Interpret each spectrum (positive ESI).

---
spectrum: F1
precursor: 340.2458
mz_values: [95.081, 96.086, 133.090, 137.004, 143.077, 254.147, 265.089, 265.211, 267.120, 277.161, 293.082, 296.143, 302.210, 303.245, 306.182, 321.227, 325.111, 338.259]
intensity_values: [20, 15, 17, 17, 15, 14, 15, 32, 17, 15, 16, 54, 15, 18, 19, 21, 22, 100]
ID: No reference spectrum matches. No confident formula. Losses from the precursor: C2H5NO2 to 265.211. RT 954 s.

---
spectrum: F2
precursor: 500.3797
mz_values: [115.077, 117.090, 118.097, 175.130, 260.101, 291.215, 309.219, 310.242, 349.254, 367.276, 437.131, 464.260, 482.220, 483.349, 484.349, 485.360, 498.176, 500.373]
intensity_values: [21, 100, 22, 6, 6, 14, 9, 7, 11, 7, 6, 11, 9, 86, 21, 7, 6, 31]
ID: [M+NH4]+ of C24H50O9; a weak lead is PPG (8), CC(O)COC(C)COC(C)COC(C)COC(C)COC(C)COC(C)COC(C)CO or something close to it. Confidence 0.58. RT 953 s.
Assigned peaks: m/z 115.077 C6H11O2+; m/z 117.090 C6H13O2+; m/z 175.130 C9H19O3+; m/z 483.349 C24H51O9+; m/z 500.373 C24H54NO9+ (precursor)
Candidates for C24H50O9 [M+NH4]+, with the chance of each: PPG (8), CC(O)COC(C)COC(C)COC(C)COC(C)COC(C)COC(C)COC(C)CO (0.43); other (0.57)

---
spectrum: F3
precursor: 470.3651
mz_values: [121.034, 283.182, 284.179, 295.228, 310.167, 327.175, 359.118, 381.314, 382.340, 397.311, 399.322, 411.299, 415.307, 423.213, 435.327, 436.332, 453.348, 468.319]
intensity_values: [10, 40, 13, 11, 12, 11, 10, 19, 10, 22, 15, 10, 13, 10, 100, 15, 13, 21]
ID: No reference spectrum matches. No confident formula. Losses from the precursor: H2O + NH3 to 435.327. RT 952 s.

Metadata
Species: Bacteria (unidentified marine isolate)
Mass spectrometer: micrOTOF-Q II
Preparation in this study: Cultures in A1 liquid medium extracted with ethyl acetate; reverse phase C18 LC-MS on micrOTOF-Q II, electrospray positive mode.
Extract: ethyl acetate
Medium: A1 liquid medium
Insecticidal activity class: C
Material: bacterial culture extract
Method: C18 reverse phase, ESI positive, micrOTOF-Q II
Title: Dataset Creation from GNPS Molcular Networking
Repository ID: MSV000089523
